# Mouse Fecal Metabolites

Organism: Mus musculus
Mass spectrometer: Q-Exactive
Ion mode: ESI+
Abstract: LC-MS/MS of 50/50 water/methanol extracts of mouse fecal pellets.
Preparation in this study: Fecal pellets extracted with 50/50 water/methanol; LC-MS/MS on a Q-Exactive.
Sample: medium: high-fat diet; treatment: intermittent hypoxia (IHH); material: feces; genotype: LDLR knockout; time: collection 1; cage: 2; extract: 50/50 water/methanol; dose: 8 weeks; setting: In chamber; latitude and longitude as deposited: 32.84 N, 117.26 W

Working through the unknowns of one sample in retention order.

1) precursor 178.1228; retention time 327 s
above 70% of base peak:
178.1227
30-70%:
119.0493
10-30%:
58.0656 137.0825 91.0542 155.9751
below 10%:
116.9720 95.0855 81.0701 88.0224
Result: C11H16NO+; most likely C11H16NO as [M]+. No structure assigned. Estimated probability 0.72.
Fragment ions: 178.1227: precursor; 119.0493: C8H7O+ loss of C3H9N; 95.0855: C7H11+ loss of C4H5NO; 91.0542: C7H7+ loss of C4H9NO; 81.0701: C6H9+ loss of C5H7NO; 58.0656: C3H8N+
Candidates for C11H16NO [M]+, with the chance of each: 34% (2-formylphenyl)methyl-trimethylazanium, C[N+](C)(C)Cc1ccccc1C=O; 18% trimethyl(phenacyl)azanium, C[N+](C)(C)CC(=O)c1ccccc1; 16% (3-formylphenyl)methyl-trimethylazanium, C[N+](C)(C)Cc1cccc(C=O)c1; 5% (4-formylphenyl)methyl-trimethylazanium, C[N+](C)(C)Cc1ccc(C=O)cc1; 27% something else

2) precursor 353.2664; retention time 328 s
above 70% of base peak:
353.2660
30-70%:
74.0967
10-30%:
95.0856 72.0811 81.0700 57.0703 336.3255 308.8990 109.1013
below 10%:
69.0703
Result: C19H38NaO4+; most likely C19H38O4 as [M+Na]+. No structure assigned. This ion alone may not settle the call. Estimated probability 0.90.
Fragment ions: 353.2660: precursor; 109.1013: C8H13+; 95.0856: C7H11+; 81.0700: C6H9+; 69.0703: C5H9+; 57.0703: C4H9+

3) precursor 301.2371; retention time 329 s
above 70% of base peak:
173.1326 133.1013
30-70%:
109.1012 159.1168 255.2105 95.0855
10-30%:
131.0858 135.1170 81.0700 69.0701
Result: C17H33O4+; most likely C17H32O4 as [M+H]+. No structure assigned. Estimated probability 0.75.
Fragment ions: 159.1168: C12H15+; 135.1170: C10H15+; 133.1013: C10H13+; 131.0858: C10H11+; 109.1012: C8H13+; 95.0855: C7H11+; 81.0700: C6H9+; 69.0701: C5H9+

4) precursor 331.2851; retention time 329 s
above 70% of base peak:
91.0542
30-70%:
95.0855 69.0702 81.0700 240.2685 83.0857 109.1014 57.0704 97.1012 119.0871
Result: Tentatively methyl 8,9-dihydroxyoctadecanoate, CCCCCCCCCC(O)C(O)CCCCCCC(=O)OC or a related isomer (C19H38O4, [M+H]+). Class: Fatty Acyls. Estimated probability 0.50.
Fragment ions: 109.1014: C8H13+; 97.1012: C7H13+; 95.0855: C7H11+; 91.0542: C7H7+; 83.0857: C6H11+; 81.0700: C6H9+; 69.0702: C5H9+; 57.0704: C4H9+

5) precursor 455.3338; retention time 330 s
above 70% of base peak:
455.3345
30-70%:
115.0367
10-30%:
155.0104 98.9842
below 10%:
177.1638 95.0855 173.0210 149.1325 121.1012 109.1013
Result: Tentative composition C24H48NaO6+. Estimated probability 0.70.
Fragment ions: 455.3345: precursor; 177.1638: C13H21+; 149.1325: C11H17+; 115.0367: C3H8NaO3+; 109.1013: C8H13+; 95.0855: C7H11+

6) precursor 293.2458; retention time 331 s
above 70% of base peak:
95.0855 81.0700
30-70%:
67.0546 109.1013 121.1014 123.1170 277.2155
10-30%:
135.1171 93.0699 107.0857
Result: Tentatively the lipid FA 18:3 methyl ester (C19H32O2, [M+H]+). This scan alone may not settle the call. Estimated probability 0.68.
Fragment ions: 277.2155: C18H29O2+ loss of CH4; 135.1171: C10H15+; 123.1170: C9H15+; 109.1013: C8H13+; 107.0857: C8H11+; 95.0855: C7H11+; 93.0699: C7H9+; 81.0700: C6H9+; 67.0546: C5H7+

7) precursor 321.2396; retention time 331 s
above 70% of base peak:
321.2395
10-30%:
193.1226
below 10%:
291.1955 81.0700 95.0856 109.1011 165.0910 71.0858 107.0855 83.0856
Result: Tentative composition C18H34NaO3+. Estimated probability 0.89.
Fragment ions: 321.2395: precursor; 291.1955: C16H28NaO3+ loss of C2H6; 109.1011: C8H13+; 107.0855: C8H11+; 95.0856: C7H11+; 83.0856: C6H11+; 81.0700: C6H9+; 71.0858: C5H11+
Candidates for C18H34O3 [M+Na]+, with the chance of each: 6% 12-Oxooctadecanoic acid, CCCCCCC(=O)CCCCCCCCCCC(=O)O; 4% 9-Oxooctadecanoic acid, CCCCCCCCCC(=O)CCCCCCCC(=O)O; 3% 13-oxo-octadecanoic acid, CCCCCC(=O)CCCCCCCCCCCC(=O)O; 3% 10-Oxooctadecanoic acid, CCCCCCCCC(=O)CCCCCCCCC(=O)O; 3% 8-oxo-octadecanoic acid, CCCCCCCCCCC(=O)CCCCCCC(=O)O; 81% something else

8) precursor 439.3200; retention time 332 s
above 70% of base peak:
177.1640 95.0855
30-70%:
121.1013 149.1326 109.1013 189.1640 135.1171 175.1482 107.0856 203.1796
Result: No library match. Formula: undetermined. Low-mass fragments fit 149.1326 C11H17+, 135.1171 C10H15+, 109.1013 C8H13+, 107.0856 C8H11+, 95.0855 C7H11+.

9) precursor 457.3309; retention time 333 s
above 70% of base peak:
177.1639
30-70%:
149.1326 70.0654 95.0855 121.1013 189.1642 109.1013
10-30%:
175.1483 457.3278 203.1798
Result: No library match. Formula: undetermined. Low-mass fragments fit 149.1326 C11H17+, 109.1013 C8H13+, 95.0855 C7H11+, 70.0654 C4H8N+. Commonly read as 70.0654 (proline immonium), though other structures fit.

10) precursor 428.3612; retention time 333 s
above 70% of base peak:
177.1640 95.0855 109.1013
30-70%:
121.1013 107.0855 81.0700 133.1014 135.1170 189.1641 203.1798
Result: Ion formula C29H47O2+; adduct and structure open. The selected precursor is its M+1 isotope peak. Estimated probability 0.97.

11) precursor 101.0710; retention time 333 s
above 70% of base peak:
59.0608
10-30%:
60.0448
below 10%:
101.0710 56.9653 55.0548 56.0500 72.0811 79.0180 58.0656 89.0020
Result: C4H9N2O+; most likely C4H8N2O as [M+H]+. No structure assigned. Estimated probability 0.79.
Fragment ions: 101.0710: precursor; 60.0448: C2H6NO+ loss of C2H3N; 59.0608: C2H7N2+ loss of C2H2O; 56.0500: C3H6N+ loss of CH3NO
Candidates for C4H8N2O [M+H]+, with the chance of each: 19% N-(1-aminoethenyl)acetamide, C=C(N)NC(C)=O; 7% N-(methyliminomethyl)acetamide, CN=CNC(C)=O; 74% something else

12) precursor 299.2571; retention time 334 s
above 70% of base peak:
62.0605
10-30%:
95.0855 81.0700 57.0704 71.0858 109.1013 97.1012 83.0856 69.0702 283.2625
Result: Ion formula C18H35O3+; adduct and structure open. Class: Fatty Acyls. Estimated probability 1.00.
Fragment ions: 109.1013: C8H13+; 97.1012: C7H13+; 95.0855: C7H11+; 83.0856: C6H11+; 81.0700: C6H9+; 71.0858: C5H11+; 69.0702: C5H9+; 57.0704: C4H9+
Candidates for C18H34O3 [M+H]+, with the chance of each: 12% 10-Oxooctadecanoic acid, CCCCCCCCC(=O)CCCCCCCCC(=O)O; 7% FA 18:1+1O, CCCCCCCCC1OC1CCCCCCCC(=O)O; 81% something else

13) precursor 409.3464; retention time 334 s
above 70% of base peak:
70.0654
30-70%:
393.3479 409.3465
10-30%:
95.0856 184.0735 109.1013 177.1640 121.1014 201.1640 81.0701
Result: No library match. Formula: undetermined. Low-mass fragments fit 109.1013 C8H13+, 95.0856 C7H11+, 81.0701 C6H9+, 70.0654 C4H8N+. Commonly read as 70.0654 (proline immonium), though other structures fit.

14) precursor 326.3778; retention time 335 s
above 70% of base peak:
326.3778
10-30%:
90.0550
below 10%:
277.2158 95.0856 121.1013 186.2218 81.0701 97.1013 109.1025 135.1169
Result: Tentative composition C22H48N+. This scan alone may not settle the call.

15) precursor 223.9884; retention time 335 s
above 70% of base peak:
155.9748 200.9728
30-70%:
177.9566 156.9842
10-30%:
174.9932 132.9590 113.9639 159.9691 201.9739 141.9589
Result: Likely inorganic or metal-containing ion. Estimated probability 0.80.

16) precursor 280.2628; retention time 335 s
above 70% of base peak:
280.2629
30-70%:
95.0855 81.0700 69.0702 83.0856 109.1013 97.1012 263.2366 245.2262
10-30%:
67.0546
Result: Tentatively the lipid FA 18:2 amide (C18H33NO, [M+H]+). Estimated probability 0.66.
Fragment ions: 280.2629: precursor; 263.2366: C18H31O+ loss of NH3; 245.2262: C18H29+ loss of H2O + NH3; 109.1013: C8H13+; 97.1012: C7H13+; 95.0855: C7H11+; 83.0856: C6H11+; 81.0700: C6H9+; 69.0702: C5H9+; 67.0546: C5H7+

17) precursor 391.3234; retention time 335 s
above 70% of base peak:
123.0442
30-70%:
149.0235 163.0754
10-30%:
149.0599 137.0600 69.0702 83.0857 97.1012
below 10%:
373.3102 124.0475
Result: Tentative composition C25H43O3+. Estimated probability 0.79.
Fragment ions: 373.3102: C25H41O2+ loss of H2O; 163.0754: C10H11O2+; 149.0599: C9H9O2+; 137.0600: C8H9O2+; 123.0442: C7H7O2+; 97.1012: C7H13+; 83.0857: C6H11+; 69.0702: C5H9+

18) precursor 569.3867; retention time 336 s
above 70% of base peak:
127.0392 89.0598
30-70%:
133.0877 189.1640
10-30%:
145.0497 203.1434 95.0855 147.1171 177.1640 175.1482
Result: Tentative composition C35H53O6+. Estimated probability 0.74.
Fragment ions: 203.1434: C14H19O+; 189.1640: C14H21+; 177.1640: C13H21+; 175.1482: C13H19+; 147.1171: C11H15+; 145.0497: C6H9O4+; 127.0392: C6H7O3+; 95.0855: C7H11+

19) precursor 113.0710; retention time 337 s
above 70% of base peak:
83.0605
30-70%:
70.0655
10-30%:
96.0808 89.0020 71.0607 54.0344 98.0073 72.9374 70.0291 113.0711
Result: C5H9N2O+; most likely C5H8N2O as [M+H]+. No structure assigned. Estimated probability 0.76.
Fragment ions: 113.0711: precursor; 83.0605: C4H7N2+ loss of CH2O; 71.0607: C3H7N2+ loss of C2H2O; 70.0655: C4H8N+ loss of HNCO; 70.0291: C3H4NO+ loss of C2H5N; 54.0344: C3H4N+ loss of C2H5NO

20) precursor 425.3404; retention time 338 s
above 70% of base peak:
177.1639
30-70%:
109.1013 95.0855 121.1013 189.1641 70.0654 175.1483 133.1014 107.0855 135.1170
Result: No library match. Formula: undetermined. Low-mass fragments fit 135.1170 C10H15+, 133.1014 C10H13+, 109.1013 C8H13+, 107.0855 C8H11+, 95.0855 C7H11+, 70.0654 C4H8N+. Commonly read as 70.0654 (proline immonium), though other structures fit.

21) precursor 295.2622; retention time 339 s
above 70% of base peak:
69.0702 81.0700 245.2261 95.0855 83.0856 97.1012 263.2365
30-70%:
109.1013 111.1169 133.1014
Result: Tentatively the lipid FA 18:1;O methyl ester (C19H36O3, [M+H-H2O]+). Estimated probability 0.66.
Fragment ions: 263.2365: C18H31O+ loss of CH4O; 245.2261: C18H29+ loss of CH6O2; 133.1014: C10H13+; 111.1169: C8H15+; 109.1013: C8H13+; 97.1012: C7H13+; 95.0855: C7H11+; 83.0856: C6H11+; 81.0700: C6H9+; 69.0702: C5H9+

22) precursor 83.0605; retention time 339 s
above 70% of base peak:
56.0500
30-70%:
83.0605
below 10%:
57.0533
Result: C4H7N2+; most likely C4H6N2 as [M+H]+. No structure assigned. Estimated probability 0.95.
Fragment ions: 83.0605: precursor; 56.0500: C3H6N+ loss of HCN
Candidates for C4H6N2 [M+H]+, with the chance of each: 39% Fomepizole, Cc1cn[nH]c1; 9% 4-methylimidazole, Cc1cnc[nH]1; 52% something else

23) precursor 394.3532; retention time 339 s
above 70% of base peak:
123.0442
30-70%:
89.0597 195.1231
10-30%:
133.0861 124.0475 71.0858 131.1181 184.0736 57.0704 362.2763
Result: Ion formula C21H48NO5+; adduct and structure open. This scan alone may not settle the call.

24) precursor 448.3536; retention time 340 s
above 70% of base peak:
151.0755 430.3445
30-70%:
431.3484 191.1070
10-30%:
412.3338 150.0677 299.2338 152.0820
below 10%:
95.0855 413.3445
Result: Tentative composition C28H47O4+. The selected precursor is its M+1 isotope peak. Estimated probability 0.52.

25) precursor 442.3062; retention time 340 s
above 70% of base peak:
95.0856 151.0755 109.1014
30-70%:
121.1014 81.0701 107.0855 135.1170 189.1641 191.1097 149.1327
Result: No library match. Formula candidates: C26H40N3O3+ (score 0.21, explains 91%). Low-mass fragments fit 149.1327 C11H17+, 135.1170 C10H15+, 109.1014 C8H13+, 107.0855 C8H11+, 95.0856 C7H11+, 81.0701 C6H9+.

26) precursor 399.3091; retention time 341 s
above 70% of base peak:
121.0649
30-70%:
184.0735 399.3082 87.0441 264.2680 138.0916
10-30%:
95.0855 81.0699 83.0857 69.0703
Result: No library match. Formula: undetermined. Low-mass fragments fit 95.0855 C7H11+, 87.0441 C4H7O2+, 83.0857 C6H11+, 81.0699 C6H9+, 69.0703 C5H9+.

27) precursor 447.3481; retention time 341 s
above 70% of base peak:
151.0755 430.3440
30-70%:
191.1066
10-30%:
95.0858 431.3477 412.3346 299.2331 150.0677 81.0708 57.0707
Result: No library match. Formula candidates: C28H47O4+ (score 0.58, explains 79%). Assuming C28H47O4+: fragments: 191.1066 C12H15O2+, 151.0755 C9H11O2+, 95.0858 C7H11+, 81.0708 C6H9+, 57.0707 C4H9+.

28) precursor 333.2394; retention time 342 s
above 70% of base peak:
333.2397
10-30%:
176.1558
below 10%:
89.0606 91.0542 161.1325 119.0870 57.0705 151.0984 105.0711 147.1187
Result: C19H34NaO3+; most likely C19H34O3 as [M+Na]+. No structure assigned. This scan alone may not settle the call. Estimated probability 0.77.
Fragment ions: 333.2397: precursor; 161.1325: C12H17+; 105.0711: C8H9+; 91.0542: C7H7+; 57.0705: C4H9+

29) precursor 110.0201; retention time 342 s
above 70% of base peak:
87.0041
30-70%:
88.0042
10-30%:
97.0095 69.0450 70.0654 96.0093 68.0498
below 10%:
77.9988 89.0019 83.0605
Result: Reads as magnesium adduct ion (MgC2H4N3O+). This scan alone may not settle the call. Estimated probability 0.89.

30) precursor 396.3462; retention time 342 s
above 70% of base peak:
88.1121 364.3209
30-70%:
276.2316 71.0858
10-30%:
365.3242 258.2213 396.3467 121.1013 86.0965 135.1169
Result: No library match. Formula candidates: C24H46NO3+ (score 0.51, explains 82%). Top candidate: [M+H]+ of C24H45NO3. Assuming C24H46NO3+: main product ions: 364.3209 C23H42NO2+, 135.1169 C10H15+, 88.1121 C5H14N+, 86.0965 C5H12N+, 71.0858 C5H11+. Losses from the precursor: CH4O to 364.3209.

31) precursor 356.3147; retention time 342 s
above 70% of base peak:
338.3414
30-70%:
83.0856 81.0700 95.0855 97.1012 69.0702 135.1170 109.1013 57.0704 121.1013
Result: C21H42NO3+; most likely C21H41NO3 as [M+H]+. No structure assigned. Estimated probability 0.88.
Fragment ions: 135.1170: C10H15+; 109.1013: C8H13+; 97.1012: C7H13+; 95.0855: C7H11+; 83.0856: C6H11+; 81.0700: C6H9+; 69.0702: C5H9+; 57.0704: C4H9+

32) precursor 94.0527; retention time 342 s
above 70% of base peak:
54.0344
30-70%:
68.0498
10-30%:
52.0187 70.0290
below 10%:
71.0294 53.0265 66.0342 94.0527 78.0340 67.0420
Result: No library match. Formula: undetermined. Low-mass fragments fit 66.0342 C4H4N+, 54.0344 C3H4N+, 52.0187 C3H2N+.

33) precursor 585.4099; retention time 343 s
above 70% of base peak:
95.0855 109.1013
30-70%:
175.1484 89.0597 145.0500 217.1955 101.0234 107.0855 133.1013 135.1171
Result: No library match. Formula candidates: C31H57N2O8+ (score 0.15, explains 87%). Low-mass fragments fit 135.1171 C10H15+, 133.1013 C10H13+, 109.1013 C8H13+, 107.0855 C8H11+, 101.0234 C4H5O3+, 95.0855 C7H11+, 89.0597 C4H9O2+. Commonly read as 89.0597 (polyethylene glycol unit), though other structures fit.

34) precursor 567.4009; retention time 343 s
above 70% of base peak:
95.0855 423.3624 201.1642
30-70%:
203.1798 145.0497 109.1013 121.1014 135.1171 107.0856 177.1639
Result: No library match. Formula candidates: C31H55N2O7+ (score 0.25, explains 96%). Low-mass fragments fit 135.1171 C10H15+, 109.1013 C8H13+, 107.0856 C8H11+, 95.0855 C7H11+.
